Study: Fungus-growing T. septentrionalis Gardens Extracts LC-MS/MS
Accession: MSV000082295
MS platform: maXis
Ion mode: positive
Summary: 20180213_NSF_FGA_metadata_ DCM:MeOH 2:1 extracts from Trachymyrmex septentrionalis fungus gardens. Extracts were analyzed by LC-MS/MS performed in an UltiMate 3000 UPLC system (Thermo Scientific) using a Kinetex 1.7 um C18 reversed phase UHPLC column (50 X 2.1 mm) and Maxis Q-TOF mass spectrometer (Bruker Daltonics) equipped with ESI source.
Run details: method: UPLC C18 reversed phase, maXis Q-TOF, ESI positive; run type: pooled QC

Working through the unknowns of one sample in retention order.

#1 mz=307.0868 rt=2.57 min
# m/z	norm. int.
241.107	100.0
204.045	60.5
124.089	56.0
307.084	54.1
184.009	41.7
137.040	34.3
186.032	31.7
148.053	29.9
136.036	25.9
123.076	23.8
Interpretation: Likely formula C13H14N4O3S ([M+H]+, ion C13H15N4O3S+). Confidence 0.75.
Peak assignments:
- 307.084 precursor
- 241.107 C13H13N4O+
- 204.045 C6H10N3O3S+
- 186.032 C11H6O3+•
- 148.053 C9H8O2+•

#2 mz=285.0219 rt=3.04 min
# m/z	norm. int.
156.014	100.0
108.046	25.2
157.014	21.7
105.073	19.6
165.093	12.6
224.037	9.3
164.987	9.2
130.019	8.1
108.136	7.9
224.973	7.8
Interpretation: The ion is C10H10ClN4O2S+. This scan alone may not settle the call. Much of the strong signal is not assigned to this ion.

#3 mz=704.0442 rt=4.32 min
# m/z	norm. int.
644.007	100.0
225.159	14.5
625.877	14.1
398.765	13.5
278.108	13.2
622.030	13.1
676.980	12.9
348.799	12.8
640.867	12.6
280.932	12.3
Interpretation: Ranked ion formulas (unconfirmed): C19H22ClF3N3O20+, score 1.00. If right, neutral C19H21ClF3N3O20, [M+H]+. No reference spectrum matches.

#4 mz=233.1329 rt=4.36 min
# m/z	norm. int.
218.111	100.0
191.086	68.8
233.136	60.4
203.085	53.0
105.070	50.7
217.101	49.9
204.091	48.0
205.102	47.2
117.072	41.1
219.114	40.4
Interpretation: Mass differences fit C2H4 to 205.102, C3H6 to 191.086. No formula scored well. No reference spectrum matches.

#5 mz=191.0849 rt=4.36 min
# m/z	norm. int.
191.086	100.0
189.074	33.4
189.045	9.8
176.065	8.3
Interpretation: Best ion formula, uncertain: C15H11+. May be an in-source fragment.

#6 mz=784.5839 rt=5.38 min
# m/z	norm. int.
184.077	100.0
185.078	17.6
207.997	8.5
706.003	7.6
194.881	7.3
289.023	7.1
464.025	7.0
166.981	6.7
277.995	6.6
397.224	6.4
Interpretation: Likely the lipid PC 36:3 (C44H82NO8P, [M+H]+). Confidence 0.76.
Peak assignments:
- 184.077 C12H10NO+

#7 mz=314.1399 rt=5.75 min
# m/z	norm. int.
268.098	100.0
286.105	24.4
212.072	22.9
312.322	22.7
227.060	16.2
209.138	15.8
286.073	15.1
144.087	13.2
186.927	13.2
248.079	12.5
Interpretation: [M+H]+ of C18H19NO4, probably Coumarin 314, CCOC(=O)c1cc2cc3c4c(c2oc1=O)CCCN4CCC3.

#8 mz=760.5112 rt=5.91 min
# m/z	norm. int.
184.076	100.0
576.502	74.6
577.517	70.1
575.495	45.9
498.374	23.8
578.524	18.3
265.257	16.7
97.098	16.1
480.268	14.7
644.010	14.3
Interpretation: Likely the lipid PS 34:2 (C40H74NO10P, [M+H]+). Confidence 0.74.
Peak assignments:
- 577.517 C37H69O4+
- 576.502 C36H66NO4+
- 498.374 C28H53NO4P+
- 184.076 C12H10NO+

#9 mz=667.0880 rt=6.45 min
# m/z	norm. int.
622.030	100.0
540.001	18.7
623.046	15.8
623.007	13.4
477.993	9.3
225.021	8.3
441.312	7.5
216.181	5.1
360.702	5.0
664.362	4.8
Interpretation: Mass differences fit C2H7N to 622.030. No formula scored well. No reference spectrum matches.

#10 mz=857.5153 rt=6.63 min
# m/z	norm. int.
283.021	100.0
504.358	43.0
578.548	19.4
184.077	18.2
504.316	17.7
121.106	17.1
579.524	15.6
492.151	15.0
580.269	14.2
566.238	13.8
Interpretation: Tentatively the lipid PI 34:2 (C43H79O13P, [M+Na]+). Confidence 0.57.
Peak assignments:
- 580.269 C26H45O12P+•

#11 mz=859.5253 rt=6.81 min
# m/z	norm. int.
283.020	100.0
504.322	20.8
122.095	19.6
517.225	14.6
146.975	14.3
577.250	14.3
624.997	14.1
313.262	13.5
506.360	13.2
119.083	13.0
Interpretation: Tentatively the lipid PI 34:1 (C43H81O13P, [M+Na]+). This scan alone may not settle the call. Confidence 0.69.

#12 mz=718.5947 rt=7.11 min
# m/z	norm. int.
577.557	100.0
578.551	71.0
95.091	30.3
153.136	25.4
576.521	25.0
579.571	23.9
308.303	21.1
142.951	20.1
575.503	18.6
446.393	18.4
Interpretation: No formula scored well. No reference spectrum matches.

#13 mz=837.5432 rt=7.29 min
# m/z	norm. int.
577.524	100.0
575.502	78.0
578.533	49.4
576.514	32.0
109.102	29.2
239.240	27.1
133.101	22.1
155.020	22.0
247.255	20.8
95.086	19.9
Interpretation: Tentatively the lipid PI 34:1 (C43H81O13P, [M+H]+). This scan alone may not settle the call. Confidence 0.65.
Peak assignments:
- 577.524 C37H69O4+
- 576.514 C37H68O4+•
- 575.502 C37H67O4+
- 133.101 C10H13+
- 109.102 C8H13+
- 95.086 C7H11+

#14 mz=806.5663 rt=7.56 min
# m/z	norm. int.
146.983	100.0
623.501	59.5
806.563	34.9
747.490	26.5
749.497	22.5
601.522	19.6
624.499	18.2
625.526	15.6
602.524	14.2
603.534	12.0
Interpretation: Best ion formula, uncertain: C44H82NNaO8P+. Likely class: Glycerophospholipids. Confidence 0.74.
Peak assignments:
- 806.563 precursor
- 749.497 C40H73NNaO8P+•
- 747.490 C41H73NaO8P+
- 146.983 C2H5NaO4P+

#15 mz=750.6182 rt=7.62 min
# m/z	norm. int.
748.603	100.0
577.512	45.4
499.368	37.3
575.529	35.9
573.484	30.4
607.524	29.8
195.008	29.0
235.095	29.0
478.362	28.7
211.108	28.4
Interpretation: Best ion formula, uncertain: C45H84NO7+. This scan alone may not settle the call.
